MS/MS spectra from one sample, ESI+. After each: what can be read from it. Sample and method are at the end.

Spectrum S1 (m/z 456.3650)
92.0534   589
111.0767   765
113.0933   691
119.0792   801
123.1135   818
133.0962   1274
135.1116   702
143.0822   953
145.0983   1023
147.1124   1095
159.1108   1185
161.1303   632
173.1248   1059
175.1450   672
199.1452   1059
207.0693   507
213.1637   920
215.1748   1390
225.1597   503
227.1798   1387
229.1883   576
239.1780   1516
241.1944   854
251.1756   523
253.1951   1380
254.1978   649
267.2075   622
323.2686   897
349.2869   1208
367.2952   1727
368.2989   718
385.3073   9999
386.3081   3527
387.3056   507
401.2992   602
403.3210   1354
Likely CC(CCC(O)CCO)C1CCC2C3C(O)CC4CC(O)CCC4(C)C3CC(O)C12C or a close isomer (C26H46O5, [M+NH4]+). Eluted at 5.3 min.

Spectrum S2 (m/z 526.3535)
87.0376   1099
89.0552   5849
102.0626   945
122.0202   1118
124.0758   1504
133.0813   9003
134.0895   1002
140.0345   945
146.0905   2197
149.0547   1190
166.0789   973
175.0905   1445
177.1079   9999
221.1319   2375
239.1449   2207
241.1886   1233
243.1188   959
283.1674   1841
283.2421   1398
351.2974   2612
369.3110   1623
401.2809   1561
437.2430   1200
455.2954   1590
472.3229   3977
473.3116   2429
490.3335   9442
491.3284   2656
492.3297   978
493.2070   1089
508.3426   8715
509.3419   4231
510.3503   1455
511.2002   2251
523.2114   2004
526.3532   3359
Neutral losses: H2O to 508.3426, 2 H2O to 490.3335, 3 H2O to 472.3229. Low-mass fragments fit 140.0345 C6H6NO3+, 124.0758 C7H10NO+. Eluted at 5.3 min.

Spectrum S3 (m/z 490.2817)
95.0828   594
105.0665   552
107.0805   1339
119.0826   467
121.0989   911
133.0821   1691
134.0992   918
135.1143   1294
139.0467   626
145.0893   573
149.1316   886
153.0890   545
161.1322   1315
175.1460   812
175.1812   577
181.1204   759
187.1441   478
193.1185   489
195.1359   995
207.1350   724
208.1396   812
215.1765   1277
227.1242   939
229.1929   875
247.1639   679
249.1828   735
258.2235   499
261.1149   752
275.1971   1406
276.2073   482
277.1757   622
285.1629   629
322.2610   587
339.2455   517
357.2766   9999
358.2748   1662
Likely formula C24H40O7S ([M+NH4]+, ion C24H44NO7S+). Much of the strong signal is not assigned to this ion. Eluted at 5.4 min.

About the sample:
Species: Homo sapiens
Instrument: maXis
Study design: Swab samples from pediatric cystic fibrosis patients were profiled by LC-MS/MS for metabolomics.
Clinical group: pediatric cystic fibrosis
Method: maXis LC-MS/MS
Title: Pediatric CF samples
Keywords: Cystic fibrosis, pediatric
